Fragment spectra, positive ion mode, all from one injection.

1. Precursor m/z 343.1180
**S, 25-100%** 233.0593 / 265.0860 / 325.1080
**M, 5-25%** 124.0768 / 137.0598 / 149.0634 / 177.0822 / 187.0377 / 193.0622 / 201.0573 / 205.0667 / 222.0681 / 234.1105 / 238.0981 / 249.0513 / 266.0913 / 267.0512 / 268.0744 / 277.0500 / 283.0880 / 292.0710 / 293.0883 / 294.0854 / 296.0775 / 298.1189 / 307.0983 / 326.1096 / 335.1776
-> Likely Decarboxylated 8,5'-diferulic acid, COc1cc(C=Cc2cc(C=CC(=O)O)cc(OC)c2O)ccc1O or a close isomer (C19H18O6, [M+H]+). Confidence 0.79. RT = 4.0 min.
Chance of each structure for C19H18O6 [M+H]+: 0.39 Decarboxylated 8,5'-diferulic acid, COc1cc(C=Cc2cc(C=CC(=O)O)cc(OC)c2O)ccc1O; 0.24 COc1cc(C=Cc2cc(O)c(OC)cc2C=CC(=O)O)ccc1O; 0.05 COc1cc(O)c(C=CC(=O)O)c(C=Cc2ccc(OC)c(O)c2)c1; 0.05 COc1cc(C=CC(=O)O)cc(C=Cc2c(O)cccc2OC)c1O; 0.27 other
Annotated peaks: 137.0598 = C8H9O2+; 187.0377 = C11H7O3+; 233.0593 = C16H9O2+; 265.0860 = C17H13O3+ loss of C2H6O3; 277.0500 = C17H9O4+ loss of C2H10O2; 307.0983 = C19H15O4+ loss of 2 H2O; 325.1080 = C19H17O5+ loss of H2O

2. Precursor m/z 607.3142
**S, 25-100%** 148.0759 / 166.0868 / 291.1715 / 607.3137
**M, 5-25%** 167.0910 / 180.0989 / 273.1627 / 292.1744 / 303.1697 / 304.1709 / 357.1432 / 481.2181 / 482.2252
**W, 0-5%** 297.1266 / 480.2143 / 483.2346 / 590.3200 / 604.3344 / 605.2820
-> Tentative composition C33H43N4O7+. Likely class: Tetrapyrroles and derivatives. Confidence 0.88. RT = 4.1 min.
Annotated peaks: 148.0759 = C9H10NO+; 166.0868 = C9H12NO2+; 180.0989 = C5H14N3O4+; 273.1627 = C21H21+; 291.1715 = C16H23N2O3+; 297.1266 = C22H17O+; 303.1697 = C17H23N2O3+; 482.2252 = C26H32N3O6+; 483.2346 = C28H35O7+; 607.3137 = C33H43N4O7+ (precursor)

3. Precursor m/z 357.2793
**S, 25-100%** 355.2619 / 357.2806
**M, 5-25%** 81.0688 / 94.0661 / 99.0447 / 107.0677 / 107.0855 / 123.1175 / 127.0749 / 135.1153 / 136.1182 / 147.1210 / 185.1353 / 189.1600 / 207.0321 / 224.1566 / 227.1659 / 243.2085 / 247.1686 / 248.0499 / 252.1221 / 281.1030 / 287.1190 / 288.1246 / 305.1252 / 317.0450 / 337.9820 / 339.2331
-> Tentative composition C24H37O2+. RT = 4.0 min

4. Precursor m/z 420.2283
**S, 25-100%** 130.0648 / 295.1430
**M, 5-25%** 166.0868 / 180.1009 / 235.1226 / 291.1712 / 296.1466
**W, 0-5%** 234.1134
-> Tentative composition C25H30N3O3+. Confidence 0.61. RT = 4.4 min.
Annotated peaks: 130.0648 = C9H8N+; 166.0868 = C9H12NO2+; 180.1009 = C10H14NO2+; 234.1134 = C13H16NO3+; 235.1226 = C16H15N2+; 291.1712 = C16H23N2O3+; 295.1430 = C18H19N2O2+

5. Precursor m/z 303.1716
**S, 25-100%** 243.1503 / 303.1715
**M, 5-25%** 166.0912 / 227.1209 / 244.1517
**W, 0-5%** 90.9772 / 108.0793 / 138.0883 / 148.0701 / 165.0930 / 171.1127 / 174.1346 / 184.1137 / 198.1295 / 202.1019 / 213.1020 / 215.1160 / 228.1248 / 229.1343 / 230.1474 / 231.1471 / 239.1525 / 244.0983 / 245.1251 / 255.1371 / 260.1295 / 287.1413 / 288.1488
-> Tentatively CCC1=C(C)C(=O)NC1=Cc1[nH]c(C)c(CCC(=O)O)c1C or a related isomer (C17H22N2O3, [M+H]+). This scan alone may not settle the call. Confidence 0.50. RT = 4.2 min.
Chance of each structure for C17H22N2O3 [M+H]+: 0.21 CCC1=C(C)C(=O)NC1=Cc1[nH]c(C)c(CCC(=O)O)c1C; 0.08 CCC1=C(CC)C(=Cc2[nH]cc(CCC(=O)O)c2C)NC1=O; 0.06 CCC1=C(C)C(=O)NC1=Cc1cc(C)c(CCCC(=O)O)[nH]1; 0.05 CCC1=C(C)C(=Cc2[nH]cc(CCC(=O)OC)c2C)NC1=O; 0.03 CCC1=C(C)C(=O)NC1=Cc1[nH]cc(CCC(=O)OC)c1C; 0.57 other
Annotated peaks: 171.1127 = C8H15N2O2+; 213.1020 = C13H13N2O+ loss of C4H10O2; 229.1343 = C14H17N2O+ loss of C3H6O2; 243.1503 = C15H19N2O+ loss of C2H4O2; 244.0983 = C14H14NO3+ loss of C3H9N; 260.1295 = C15H18NO3+ loss of C2H5N; 287.1413 = C16H19N2O3+ loss of CH4; 303.1715 = C17H23N2O3+ (precursor)

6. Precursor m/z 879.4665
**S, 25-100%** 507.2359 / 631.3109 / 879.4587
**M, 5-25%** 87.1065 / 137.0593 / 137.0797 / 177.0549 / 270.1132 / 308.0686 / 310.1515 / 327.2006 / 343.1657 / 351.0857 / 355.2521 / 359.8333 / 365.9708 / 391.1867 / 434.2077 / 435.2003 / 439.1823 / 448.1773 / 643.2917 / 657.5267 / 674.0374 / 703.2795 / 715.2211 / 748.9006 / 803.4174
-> Tentative composition C42H71O19+. This scan alone may not settle the call. RT = 4.2 min

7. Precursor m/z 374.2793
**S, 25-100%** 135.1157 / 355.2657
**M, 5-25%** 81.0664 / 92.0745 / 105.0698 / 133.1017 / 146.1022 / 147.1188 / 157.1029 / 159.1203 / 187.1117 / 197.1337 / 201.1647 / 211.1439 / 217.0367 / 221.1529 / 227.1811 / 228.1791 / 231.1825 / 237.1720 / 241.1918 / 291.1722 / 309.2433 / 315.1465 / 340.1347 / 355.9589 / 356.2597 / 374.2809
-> Small ions: 133.1017 C10H13+, 105.0698 C8H9+. RT = 4.2 min

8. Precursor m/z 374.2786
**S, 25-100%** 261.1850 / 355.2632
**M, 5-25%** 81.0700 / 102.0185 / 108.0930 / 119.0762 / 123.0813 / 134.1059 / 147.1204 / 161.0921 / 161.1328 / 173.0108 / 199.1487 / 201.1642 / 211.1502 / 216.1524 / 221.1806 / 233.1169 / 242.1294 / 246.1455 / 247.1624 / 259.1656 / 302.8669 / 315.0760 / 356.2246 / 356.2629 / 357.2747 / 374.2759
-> Small ions: 161.1328 C12H17+, 123.0813 C8H11O+, 102.0185 C3H4NO3+, 81.0700 C6H9+. RT = 4.1 min

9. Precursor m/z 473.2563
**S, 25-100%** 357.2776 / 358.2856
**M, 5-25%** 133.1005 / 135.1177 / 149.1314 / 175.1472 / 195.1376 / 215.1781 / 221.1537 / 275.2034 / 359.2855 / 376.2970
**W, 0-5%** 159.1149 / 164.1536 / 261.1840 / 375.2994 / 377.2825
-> Ion formula C24H41O7S+; adduct and structure open. Much of the strong signal is not assigned to this ion. RT = 4.4 min

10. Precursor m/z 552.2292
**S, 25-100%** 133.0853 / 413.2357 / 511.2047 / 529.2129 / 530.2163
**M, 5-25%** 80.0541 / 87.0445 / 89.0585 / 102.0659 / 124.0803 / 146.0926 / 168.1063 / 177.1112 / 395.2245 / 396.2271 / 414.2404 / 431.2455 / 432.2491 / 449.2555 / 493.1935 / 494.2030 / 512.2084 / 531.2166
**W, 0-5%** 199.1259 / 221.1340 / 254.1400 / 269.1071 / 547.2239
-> Small ions: 89.0585 C4H9O2+, 87.0445 C4H7O2+. Possible markers: 89.0585 (polyethylene glycol unit). RT = 4.4 min

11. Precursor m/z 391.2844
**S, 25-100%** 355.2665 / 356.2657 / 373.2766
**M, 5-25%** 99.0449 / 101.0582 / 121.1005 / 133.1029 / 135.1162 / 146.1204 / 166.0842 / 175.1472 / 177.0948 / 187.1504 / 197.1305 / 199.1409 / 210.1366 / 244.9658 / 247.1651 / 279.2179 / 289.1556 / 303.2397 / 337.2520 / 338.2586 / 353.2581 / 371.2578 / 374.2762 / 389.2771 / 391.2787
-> Ion formula C24H39O4+; adduct and structure open. RT = 4.2 min

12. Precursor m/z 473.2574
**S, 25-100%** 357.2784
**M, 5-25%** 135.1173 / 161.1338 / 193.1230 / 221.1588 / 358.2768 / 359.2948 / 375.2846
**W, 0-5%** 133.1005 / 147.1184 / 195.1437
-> Ion formula C24H41O7S+; adduct and structure open. Much of the strong signal is not assigned to this ion. RT = 4.4 min

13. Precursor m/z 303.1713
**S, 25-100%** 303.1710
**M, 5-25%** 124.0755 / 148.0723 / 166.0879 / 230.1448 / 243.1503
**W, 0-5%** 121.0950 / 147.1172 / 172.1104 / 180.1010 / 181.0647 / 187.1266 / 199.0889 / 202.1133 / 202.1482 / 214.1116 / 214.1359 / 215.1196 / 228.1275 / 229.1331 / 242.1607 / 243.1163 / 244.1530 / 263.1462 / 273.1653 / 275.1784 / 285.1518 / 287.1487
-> Ion formula C17H23N2O3+; adduct and structure open. This scan alone may not settle the call. RT = 4.2 min

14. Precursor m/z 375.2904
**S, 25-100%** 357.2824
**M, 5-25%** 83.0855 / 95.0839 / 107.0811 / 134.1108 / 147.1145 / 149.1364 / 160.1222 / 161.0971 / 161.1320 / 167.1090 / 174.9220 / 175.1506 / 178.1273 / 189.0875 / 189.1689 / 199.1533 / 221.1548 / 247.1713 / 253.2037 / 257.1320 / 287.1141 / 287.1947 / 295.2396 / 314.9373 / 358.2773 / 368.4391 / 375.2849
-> Ion formula C24H39O3+; adduct and structure open. This scan alone may not settle the call. RT = 4.4 min

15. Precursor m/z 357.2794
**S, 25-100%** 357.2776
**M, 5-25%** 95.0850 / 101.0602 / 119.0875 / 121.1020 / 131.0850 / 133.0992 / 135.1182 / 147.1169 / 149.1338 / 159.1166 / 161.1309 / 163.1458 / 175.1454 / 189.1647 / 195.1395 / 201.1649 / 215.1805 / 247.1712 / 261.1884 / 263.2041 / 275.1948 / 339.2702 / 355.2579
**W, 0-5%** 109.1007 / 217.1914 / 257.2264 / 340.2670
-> Ion formula C24H37O2+; adduct and structure open. RT = 4.3 min

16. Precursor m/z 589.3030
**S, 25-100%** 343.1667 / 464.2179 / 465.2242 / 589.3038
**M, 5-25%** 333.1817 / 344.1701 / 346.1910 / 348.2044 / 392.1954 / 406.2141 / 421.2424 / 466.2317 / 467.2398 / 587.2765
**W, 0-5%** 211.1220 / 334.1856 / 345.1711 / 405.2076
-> [M+H]+ of C33H40N4O6; best candidate, uncertain: C=CC1=C(C)C(CC2=NC(=Cc3[nH]c(CC4NC(=O)C(C)=C4CC)c(C)c3CCC(=O)O)C(CCC(=O)O)=C2C)NC1=O. Confidence 0.52. RT = 4.1 min.
Chance of each structure for C33H40N4O6 [M+H]+: 0.52 C=CC1=C(C)C(CC2=NC(=Cc3[nH]c(CC4NC(=O)C(C)=C4CC)c(C)c3CCC(=O)O)C(CCC(=O)O)=C2C)NC1=O; 0.48 other
Annotated peaks: 211.1220 = C14H15N2+; 333.1817 = C18H25N2O4+; 346.1910 = C22H24N3O+; 392.1954 = C23H26N3O3+; 405.2076 = C26H29O4+; 421.2424 = C21H33N4O5+; 464.2179 = C26H30N3O5+; 465.2242 = C28H33O6+; 466.2317 = C26H32N3O5+; 467.2398 = C28H35O6+; 589.3038 = C33H41N4O6+ (precursor)

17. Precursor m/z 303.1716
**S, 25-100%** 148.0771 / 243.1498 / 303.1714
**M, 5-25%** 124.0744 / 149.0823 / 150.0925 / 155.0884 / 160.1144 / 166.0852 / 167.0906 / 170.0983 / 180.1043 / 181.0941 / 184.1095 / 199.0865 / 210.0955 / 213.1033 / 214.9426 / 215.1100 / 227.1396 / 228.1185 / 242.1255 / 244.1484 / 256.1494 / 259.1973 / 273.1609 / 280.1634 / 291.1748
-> Tentative composition C17H23N2O3+. RT = 4.1 min

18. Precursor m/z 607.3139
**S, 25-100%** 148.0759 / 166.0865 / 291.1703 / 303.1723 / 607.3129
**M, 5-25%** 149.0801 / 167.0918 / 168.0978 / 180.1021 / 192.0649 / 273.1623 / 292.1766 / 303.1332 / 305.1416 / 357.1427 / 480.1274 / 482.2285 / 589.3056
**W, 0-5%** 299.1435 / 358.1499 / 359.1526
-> Tentative composition C33H43N4O7+. Likely class: Tetrapyrroles and derivatives. Confidence 0.88. RT = 4.1 min.
Annotated peaks: 148.0759 = C9H10NO+; 166.0865 = C9H12NO2+; 180.1021 = C10H14NO2+; 192.0649 = C10H10NO3+; 273.1623 = C21H21+; 291.1703 = C16H23N2O3+; 299.1435 = C22H19O+; 303.1332 = C16H19N2O4+; 359.1526 = C21H19N4O2+; 482.2285 = C26H32N3O6+; 589.3056 = C33H41N4O6+ loss of H2O; 607.3129 = C33H43N4O7+ (precursor)

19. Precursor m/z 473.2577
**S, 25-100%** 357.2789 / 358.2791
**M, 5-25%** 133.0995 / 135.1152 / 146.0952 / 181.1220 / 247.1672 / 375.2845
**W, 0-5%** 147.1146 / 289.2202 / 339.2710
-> Ion formula C24H41O7S+; adduct and structure open. This scan alone may not settle the call. RT = 4.4 min

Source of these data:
Species: Homo sapiens
Acquired on: impact
Study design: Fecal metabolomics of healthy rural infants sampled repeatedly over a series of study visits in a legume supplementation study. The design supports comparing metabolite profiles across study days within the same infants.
Extract: ethanol-water (9:1)
Material: feces
Clinical group: healthy
Time: day 6
Method: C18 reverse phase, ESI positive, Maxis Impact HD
Study: Malawi Legume Study
